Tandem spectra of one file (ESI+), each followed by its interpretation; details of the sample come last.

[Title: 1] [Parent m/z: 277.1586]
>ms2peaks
	mz=86.097 int=17 [C5H12N+]
	mz=104.053 int=6 [C4H10NS+]
	mz=120.081 int=40
	mz=130.086 int=100 [C6H12NO2+]
	mz=147.047 int=5 [C6H11O2S+]
	mz=164.074 int=20 [C6H14NO2S+]
	mz=277.155 int=12
END
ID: Ion formula probably C12H25N2O3S+. Elutes at 3.9 min.

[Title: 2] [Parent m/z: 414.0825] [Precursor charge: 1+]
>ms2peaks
	mz=84.045 int=31 [C4H6NO+]
	mz=84.081 int=12 [C5H10N+]
	mz=85.040 int=9 [C3H5N2O+]
	mz=86.097 int=49 [C5H12N+]
	mz=90.055 int=17 [C3H8NO2+]
	mz=102.055 int=7 [C4H8NO2+]
	mz=105.978 int=100 [C2H4NS2+]
	mz=110.072 int=5 [C5H8N3+]
	mz=110.939 int=87
	mz=112.039 int=5 [C5H6NO2+]
	mz=113.035 int=9 [C4H5N2O2+]
	mz=116.071 int=10 [C5H10NO2+]
	mz=120.081 int=10
	mz=129.102 int=13 [C6H13N2O+]
	mz=130.086 int=9 [C6H12NO2+]
	mz=136.076 int=6 [C8H10NO+]
	mz=144.065 int=34 [C6H10NO3+]
	mz=145.061 int=49 [C5H9N2O3+]
	mz=153.981 int=34 [C2H4NO5S+]
	mz=191.048 int=4 [C6H11N2O3S+]
	mz=199.180 int=5 [C11H23N2O+]
	mz=201.069 int=4 [C8H13N2O2S+]
	mz=213.087 int=7 [C9H13N2O4+]
	mz=221.971 int=4
	mz=223.020 int=21 [C6H11N2O3S2+]
	mz=253.997 int=31 [C7H12NO3S3+]
	mz=271.024 int=37 [C7H15N2O3S3+]
	mz=325.034 int=14 [C10H17N2O4S3+ (C3H7NO2 lost)]
END
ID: Ion C13H24N3O6S3+, likely [M+H]+ of C13H23N3O6S3; structure open. Elutes at 4.0 min.
Ranked candidates for C13H23N3O6S3 [M+H]+: COC(=O)CNC(=O)C(CSSSC)NC(=O)CCC(N)C(=O)OC (in silico): 14% | other: 86%

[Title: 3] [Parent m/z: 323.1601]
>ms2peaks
	mz=84.045 int=25 [C4H6NO+]
	mz=84.081 int=15 [C5H10N+]
	mz=86.097 int=49 [C5H12N+]
	mz=102.055 int=8 [C4H8NO2+]
	mz=116.071 int=32 [C5H10NO2+]
	mz=120.081 int=100
	mz=129.102 int=15 [C6H13N2O+]
	mz=144.066 int=44 [C6H10NO3+]
	mz=158.081 int=10 [C7H12NO3+]
	mz=159.065 int=7 [C7H11O4+]
	mz=176.092 int=96 [C7H14NO4+]
	mz=186.091 int=5 [C12H12NO+]
	mz=263.139 int=5 [C14H19N2O3+ (C2H4O2 lost)]
	mz=323.159 int=11 [C16H23N2O5+ (precursor)]
END
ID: [M+H]+ of C16H22N2O5; probably COC(=O)CCC(NC(=O)C(N)Cc1ccccc1)C(=O)OC or a near isomer. Class: Carboxylic acids and derivatives. Elutes at 3.9 min.
Ranked candidates for C16H22N2O5 [M+H]+: COC(=O)CCC(NC(=O)C(N)Cc1ccccc1)C(=O)OC: 70% | other: 30%

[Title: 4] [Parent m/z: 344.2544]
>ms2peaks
	mz=84.045 int=8 [C4H6NO+]
	mz=84.081 int=9 [C5H10N+]
	mz=86.097 int=100 [C5H12N+]
	mz=102.055 int=5 [C4H8NO2+]
	mz=116.071 int=7 [C5H10NO2+]
	mz=120.081 int=4
	mz=129.102 int=9 [C6H13N2O+]
	mz=130.086 int=4 [C6H12NO2+]
	mz=185.165 int=41 [C10H21N2O+]
	mz=199.180 int=18 [C11H23N2O+]
	mz=213.160 int=13 [C11H21N2O2+]
	mz=227.175 int=5 [C12H23N2O2+]
END
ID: [M+H]+ of C17H33N3O4; a weak lead is Val-Leu-Ile, CCC(C)C(NC(=O)C(CC(C)C)NC(=O)C(N)C(C)C)C(=O)O or something close to it. Elutes at 3.9 min.

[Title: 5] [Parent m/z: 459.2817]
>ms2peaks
	mz=84.045 int=21 [C4H6NO+]
	mz=84.081 int=20 [C5H10N+]
	mz=86.097 int=100 [C5H12N+]
	mz=87.100 int=5
	mz=89.060 int=12 [C4H9O2+]
	mz=98.060 int=7 [C5H8NO+]
	mz=102.055 int=14 [C4H8NO2+]
	mz=104.071 int=6 [C4H10NO2+]
	mz=110.072 int=5 [C5H8N3+]
	mz=116.071 int=32 [C5H10NO2+]
	mz=120.081 int=9
	mz=129.102 int=23 [C6H13N2O+]
	mz=133.086 int=8 [C6H13O3+]
	mz=136.076 int=6 [C8H10NO+]
	mz=144.065 int=18 [C6H10NO3+]
	mz=155.081 int=5 [C7H11N2O2+]
	mz=157.133 int=5 [C8H17N2O+]
	mz=161.092 int=6 [C6H13N2O3+]
	mz=162.076 int=18 [C6H12NO4+]
	mz=171.149 int=6 [C9H19N2O+]
	mz=176.092 int=34 [C7H14NO4+]
	mz=185.165 int=31 [C10H21N2O+]
	mz=187.108 int=6 [C8H15N2O3+]
	mz=199.144 int=6 [C10H19N2O2+]
	mz=199.180 int=12 [C11H23N2O+]
	mz=201.087 int=6 [C8H13N2O4+]
	mz=201.123 int=5 [C9H17N2O3+]
	mz=213.160 int=15 [C11H21N2O2+]
	mz=215.103 int=20 [C9H15N2O4+]
	mz=215.138 int=5
	mz=227.175 int=7 [C12H23N2O2+]
	mz=229.118 int=20 [C10H17N2O4+]
	mz=229.153 int=5
	mz=233.113 int=5 [C9H17N2O5+]
	mz=247.129 int=26 [C10H19N2O5+]
	mz=259.129 int=7 [C11H19N2O5+]
END
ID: Ion formula probably C21H39N4O7+. Elutes at 3.9 min.

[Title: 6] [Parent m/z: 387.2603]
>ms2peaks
	mz=84.045 int=10 [C4H6NO+]
	mz=84.081 int=14 [C5H10N+]
	mz=86.097 int=100 [C5H12N+]
	mz=102.055 int=9 [C4H8NO2+]
	mz=116.071 int=11 [C5H10NO2+]
	mz=120.081 int=7
	mz=129.102 int=15 [C6H13N2O+]
	mz=143.118 int=15 [C7H15N2O+]
	mz=144.065 int=4 [C6H10NO3+]
	mz=146.118 int=24 [C7H16NO2+]
	mz=157.133 int=20 [C8H17N2O+]
	mz=171.113 int=20 [C8H15N2O2+]
	mz=185.128 int=13 [C9H17N2O2+]
	mz=197.128 int=4 [C10H17N2O2+]
	mz=203.139 int=14 [C9H19N2O3+]
	mz=217.155 int=15 [C10H21N2O3+]
	mz=242.150 int=5 [C11H20N3O3+]
END
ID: Ion C18H35N4O5+, likely [M+H]+ of C18H34N4O5; structure open. Elutes at 4.0 min.

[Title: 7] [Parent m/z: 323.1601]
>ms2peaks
	mz=84.045 int=24 [C4H6NO+]
	mz=84.081 int=16 [C5H10N+]
	mz=86.097 int=44 [C5H12N+]
	mz=102.055 int=9 [C4H8NO2+]
	mz=115.087 int=5 [C5H11N2O+]
	mz=116.071 int=30 [C5H10NO2+]
	mz=120.081 int=100
	mz=121.084 int=9
	mz=129.102 int=16 [C6H13N2O+]
	mz=144.065 int=41 [C6H10NO3+]
	mz=158.081 int=9 [C7H12NO3+]
	mz=159.065 int=7 [C7H11O4+]
	mz=176.092 int=84 [C7H14NO4+]
	mz=180.102 int=9 [C10H14NO2+]
	mz=181.106 int=12
	mz=186.091 int=5 [C12H12NO+]
	mz=263.139 int=5 [C14H19N2O3+ (C2H4O2 lost)]
	mz=323.160 int=8 [C16H23N2O5+ (precursor)]
END
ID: [M+H]+ of C16H22N2O5; a weak lead is COC(=O)CCC(NC(=O)C(N)Cc1ccccc1)C(=O)OC or something close to it. Class: Carboxylic acids and derivatives. Elutes at 3.8 min.
Ranked candidates for C16H22N2O5 [M+H]+: COC(=O)CCC(NC(=O)C(N)Cc1ccccc1)C(=O)OC: 69% | other: 31%

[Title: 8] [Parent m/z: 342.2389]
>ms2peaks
	mz=86.097 int=27 [C5H12N+]
	mz=130.086 int=100 [C6H12NO2+]
	mz=185.165 int=18 [C10H21N2O+]
	mz=213.160 int=4 [C11H21N2O2+]
	mz=229.155 int=13 [C11H21N2O3+]
END
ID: [M+H]+ of C17H31N3O4; a weak lead is Leu-Ile-Pro, CCC(C)C(NC(=O)C(N)CC(C)C)C(=O)N1CCCC1C(=O)O or something close to it. Elutes at 4.0 min.

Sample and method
Species named by the depositors: Lingulodinium
Instrument: Q Exactive
Study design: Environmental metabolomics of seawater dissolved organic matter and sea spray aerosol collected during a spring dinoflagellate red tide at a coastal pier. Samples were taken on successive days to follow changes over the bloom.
Setting: coastal pier, red tide bloom
Method: positive mode
Material: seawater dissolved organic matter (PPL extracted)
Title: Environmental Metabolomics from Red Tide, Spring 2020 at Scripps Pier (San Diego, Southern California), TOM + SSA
